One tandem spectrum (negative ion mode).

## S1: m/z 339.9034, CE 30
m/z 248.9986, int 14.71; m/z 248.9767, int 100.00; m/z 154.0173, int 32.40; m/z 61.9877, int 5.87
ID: Likely inorganic or metal-containing ion. This scan alone may not settle the call. Confidence 0.78. Retention time: 4.7 min.

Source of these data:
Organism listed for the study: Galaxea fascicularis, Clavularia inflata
Mass spectrometer: ABI Sciex 6600 TripleTOF
Study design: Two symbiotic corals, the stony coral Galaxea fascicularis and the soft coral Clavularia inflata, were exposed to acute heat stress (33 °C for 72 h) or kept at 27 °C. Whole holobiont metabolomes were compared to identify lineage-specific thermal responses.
Run details: material: whole coral holobiont; treatment: heat stress (33 °C); method: HILIC, negative mode; time: 72 h
Data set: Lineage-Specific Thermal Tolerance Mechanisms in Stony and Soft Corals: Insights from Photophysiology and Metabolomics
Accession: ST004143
